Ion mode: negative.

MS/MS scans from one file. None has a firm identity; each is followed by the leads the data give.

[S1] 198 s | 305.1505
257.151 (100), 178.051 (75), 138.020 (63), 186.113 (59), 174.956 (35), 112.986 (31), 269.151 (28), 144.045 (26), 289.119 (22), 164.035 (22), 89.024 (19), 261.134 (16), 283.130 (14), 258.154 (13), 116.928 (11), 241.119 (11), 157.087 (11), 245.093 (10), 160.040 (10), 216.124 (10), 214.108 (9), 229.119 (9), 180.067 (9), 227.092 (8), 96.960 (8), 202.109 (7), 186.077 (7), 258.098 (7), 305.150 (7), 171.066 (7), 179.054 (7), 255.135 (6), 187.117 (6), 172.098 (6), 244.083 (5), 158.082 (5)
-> Fragments with one fitting formula: 172.098 C8H14NO3-, 171.066 C8H11O4-, 158.082 C7H12NO3-, 157.087 C8H13O3-, 89.024 C3H5O3-. Often a marker: 89.024 (lactate); isomers are possible. Ranked ion formulas (unconfirmed): C16H21N2O4-, score 0.49.

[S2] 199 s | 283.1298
283.130 (100, precursor), 221.130 (14, C12H17N2O2-), 239.140 (12, C12H19N2O3-), 183.150 (10, C10H19N2O-), 195.150 (8, C11H19N2O-)
-> C13H19N2O5-; most likely C13H20N2O5 as [M-H]-. No structure assigned. Class: Carboxylic acids and derivatives. Estimated probability 0.89.
Possible structures for C13H20N2O5 [M-H]- (probability): O=C(O)CC12OC3CCCCNC3C1CNC2C(=O)O: 0.05; Palythene, CC=CNC1=C(OC)C(=NCC(=O)O)CC(O)(CO)C1: 0.05; none of these: 0.90

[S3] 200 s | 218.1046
149.034 (100, C5H3N5O-•), 218.104 (89, precursor), 150.042 (64, C5H4N5O-)
-> C10H12N5O-; most likely C10H13N5O as [M-H]-. No structure assigned. Class: Imidazopyrimidines. Estimated probability 0.96.
Possible structures for C10H13N5O [M-H]- (probability): 8-oxo-isopentenyladenine, CC(C)=CCNc1ncnc2[nH]c(=O)[nH]c12: 0.07; 6-amino-3-(3-methylbut-2-enyl)-9H-purin-2-one, CC(C)=CCn1c(=O)nc(N)c2nc[nH]c21: 0.06; 2-amino-1-(2-methylidenebutyl)-7H-purin-6-one, C=C(CC)Cn1c(N)nc2nc[nH]c2c1=O: 0.03; none of these: 0.84

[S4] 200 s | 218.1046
149.034 (100, C5H3N5O-•), 218.105 (91, precursor), 150.042 (67, C5H4N5O-)
-> C10H12N5O-; most likely C10H13N5O as [M-H]-. No structure assigned. Class: Imidazopyrimidines. Estimated probability 0.96.
Possible structures for C10H13N5O [M-H]- (probability): 8-oxo-isopentenyladenine, CC(C)=CCNc1ncnc2[nH]c(=O)[nH]c12: 0.07; 6-amino-3-(3-methylbut-2-enyl)-9H-purin-2-one, CC(C)=CCn1c(=O)nc(N)c2nc[nH]c21: 0.06; 2-amino-1-(2-methylidenebutyl)-7H-purin-6-one, C=C(CC)Cn1c(N)nc2nc[nH]c2c1=O: 0.03; none of these: 0.84

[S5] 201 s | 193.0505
193.051 (100, precursor), 178.027 (28, C9H6O4-•), 177.019 (6, C9H5O4-)
-> C10H9O4-; most likely C10H10O4 as [M-H]-. No structure assigned. Estimated probability 0.99.

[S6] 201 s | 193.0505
193.051 (100, precursor), 178.027 (27, C9H6O4-•), 177.020 (7, C9H5O4-)
-> C10H9O4-; most likely C10H10O4 as [M-H]-. No structure assigned. Estimated probability 0.99.

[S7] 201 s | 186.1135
116.072 (100, C5H10NO2-), 186.114 (76, precursor), 142.087 (60, C7H12NO2-)
-> C9H16NO3-; most likely C9H17NO3 as [M-H]-. No structure assigned. Class: Carboxylic acids and derivatives. Estimated probability 0.99.
Possible structures for C9H17NO3 [M-H]- (probability): CC(CC=O)NC(C(=O)O)C(C)C (in silico): 0.10; 2-[(3-hydroxycyclobutyl)amino]-3-methylbutanoic acid, CC(C)C(NC1CC(O)C1)C(=O)O: 0.08; none of these: 0.82

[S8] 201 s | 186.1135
186.114 (100, precursor), 142.087 (78, C7H12NO2-), 116.072 (77, C5H10NO2-)
-> C9H16NO3-; most likely C9H17NO3 as [M-H]-. No structure assigned. Class: Carboxylic acids and derivatives. Estimated probability 0.99.
Possible structures for C9H17NO3 [M-H]- (probability): CC(CC=O)NC(C(=O)O)C(C)C (in silico): 0.10; 2-[(3-hydroxycyclobutyl)amino]-3-methylbutanoic acid, CC(C)C(NC1CC(O)C1)C(=O)O: 0.08; none of these: 0.82

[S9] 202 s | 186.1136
116.072 (100, C5H10NO2-), 186.114 (60, precursor), 142.087 (48, C7H12NO2-)
-> C9H16NO3-; most likely C9H17NO3 as [M-H]-. No structure assigned. Class: Carboxylic acids and derivatives. Estimated probability 0.99.
Possible structures for C9H17NO3 [M-H]- (probability): CC(CC=O)NC(C(=O)O)C(C)C (in silico): 0.10; 2-[(3-hydroxycyclobutyl)amino]-3-methylbutanoic acid, CC(C)C(NC1CC(O)C1)C(=O)O: 0.08; none of these: 0.82

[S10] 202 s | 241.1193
241.120 (100, precursor), 155.083 (82, C7H11N2O2-), 169.135 (62, C9H17N2O-)
-> C11H17N2O4-; most likely C11H18N2O4 as [M-H]-. No structure assigned. Estimated probability 0.90.

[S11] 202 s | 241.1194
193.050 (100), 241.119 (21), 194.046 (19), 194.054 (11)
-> Composition C11H17N2O4-; not identified further. This scan alone may not settle the call. Some main peaks are unassigned, so the spectrum may be mixed.

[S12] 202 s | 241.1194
155.083 (100, C7H11N2O2-), 241.120 (99, precursor), 169.135 (59, C9H17N2O-)
-> C11H17N2O4-; most likely C11H18N2O4 as [M-H]-. No structure assigned. Class: Carboxylic acids and derivatives. Estimated probability 0.90.

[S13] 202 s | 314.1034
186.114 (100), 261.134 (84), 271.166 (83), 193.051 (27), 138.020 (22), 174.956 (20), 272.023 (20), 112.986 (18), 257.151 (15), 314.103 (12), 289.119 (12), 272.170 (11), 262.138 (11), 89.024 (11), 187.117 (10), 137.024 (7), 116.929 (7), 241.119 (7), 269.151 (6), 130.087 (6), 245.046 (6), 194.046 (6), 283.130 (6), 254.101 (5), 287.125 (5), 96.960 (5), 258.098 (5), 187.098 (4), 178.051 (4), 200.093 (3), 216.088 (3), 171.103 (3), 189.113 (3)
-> Composition C17H16NO5-; not identified further. This scan alone may not settle the call. Some main peaks are unassigned, so the spectrum may be mixed.

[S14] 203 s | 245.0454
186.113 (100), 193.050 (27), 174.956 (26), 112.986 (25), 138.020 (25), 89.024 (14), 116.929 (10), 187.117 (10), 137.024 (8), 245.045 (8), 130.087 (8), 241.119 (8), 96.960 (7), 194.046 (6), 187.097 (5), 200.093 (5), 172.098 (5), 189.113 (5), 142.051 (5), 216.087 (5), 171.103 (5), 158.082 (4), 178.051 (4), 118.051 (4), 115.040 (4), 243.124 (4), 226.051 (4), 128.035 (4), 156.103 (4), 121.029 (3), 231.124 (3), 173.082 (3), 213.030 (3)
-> Fragments with one fitting formula: 89.024 C3H5O3-.

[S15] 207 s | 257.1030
169.123 (100, C10H17O2-), 213.113 (76, C11H17O4-), 151.113 (45, C10H15O-)
-> C12H17O6-; most likely C12H18O6 as [M-H]-. No structure assigned. Estimated probability 0.99.

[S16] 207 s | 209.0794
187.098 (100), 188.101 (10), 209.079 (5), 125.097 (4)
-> Ion formula probably C9H14NaO4-. This ion alone may not settle the call. Some main peaks are unassigned, so the spectrum may be mixed.
